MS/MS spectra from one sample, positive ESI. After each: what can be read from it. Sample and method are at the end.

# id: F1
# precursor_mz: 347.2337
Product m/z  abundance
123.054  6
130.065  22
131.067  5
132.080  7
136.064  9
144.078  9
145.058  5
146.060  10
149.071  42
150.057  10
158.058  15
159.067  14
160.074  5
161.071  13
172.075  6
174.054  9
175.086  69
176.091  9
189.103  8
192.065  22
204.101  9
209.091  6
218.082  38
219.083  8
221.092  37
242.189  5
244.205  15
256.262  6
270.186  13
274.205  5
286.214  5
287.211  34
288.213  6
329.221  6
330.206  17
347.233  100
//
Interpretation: Likely formula C20H30N2O3 ([M+H]+, ion C20H31N2O3+). This scan alone may not settle the call. tR 7.1 min.
Fragment ions: 347.233 precursor; 330.206 C20H28NO3+ loss of NH3; 329.221 C20H29N2O2+ loss of H2O; 287.211 C18H27N2O+ loss of C2H4O2; 286.214 C19H28NO+ loss of CH3NO2; 270.186 C18H24NO+ loss of C2H7NO2; 244.205 C17H26N+; 242.189 C17H24N+; 221.092 C11H13N2O3+; 218.082 C12H12NO3+; 209.091 C10H13N2O3+; 204.101 C12H14NO2+; 192.065 C10H10NO3+; 189.103 C11H13N2O+; 175.086 C10H11N2O+; 174.054 C10H8NO2+; 172.075 C11H10NO+; 161.071 C9H9N2O+; 160.074 C10H10NO+; 158.058 C10H8NO+; 149.071 C8H9N2O+; 146.060 C9H8NO+; 132.080 C9H10N+; 130.065 C9H8N+; 123.054 C6H7N2O+

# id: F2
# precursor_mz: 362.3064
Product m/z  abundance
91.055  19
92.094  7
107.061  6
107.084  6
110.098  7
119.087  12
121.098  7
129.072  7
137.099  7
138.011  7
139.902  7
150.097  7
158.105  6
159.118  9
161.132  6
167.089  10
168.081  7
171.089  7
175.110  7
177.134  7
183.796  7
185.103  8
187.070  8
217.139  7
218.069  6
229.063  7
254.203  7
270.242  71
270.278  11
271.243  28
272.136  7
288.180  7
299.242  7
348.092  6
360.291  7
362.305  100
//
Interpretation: Best ion formula, uncertain: C23H40NO2+. tR 7.1 min.
Fragment ions: 362.305 precursor; 270.278 C17H36NO+ loss of C6H4O; 270.242 C16H32NO2+ loss of C7H8; 175.110 C12H15O+; 161.132 C12H17+; 107.084 C8H11+

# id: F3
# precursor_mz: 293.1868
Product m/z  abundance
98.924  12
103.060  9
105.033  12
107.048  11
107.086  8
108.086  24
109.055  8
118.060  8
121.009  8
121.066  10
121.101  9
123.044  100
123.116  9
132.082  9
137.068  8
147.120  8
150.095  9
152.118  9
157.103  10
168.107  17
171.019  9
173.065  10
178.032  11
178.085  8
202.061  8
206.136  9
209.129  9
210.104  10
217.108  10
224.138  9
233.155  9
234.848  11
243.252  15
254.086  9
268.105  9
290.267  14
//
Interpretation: Best ion formula, uncertain: C16H25N2O3+. This scan alone may not settle the call. tR 7.1 min.

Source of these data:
Organisms in the study include: Homo sapiens, Rattus norvegicus
Mass spectrometer: maXis
Preparation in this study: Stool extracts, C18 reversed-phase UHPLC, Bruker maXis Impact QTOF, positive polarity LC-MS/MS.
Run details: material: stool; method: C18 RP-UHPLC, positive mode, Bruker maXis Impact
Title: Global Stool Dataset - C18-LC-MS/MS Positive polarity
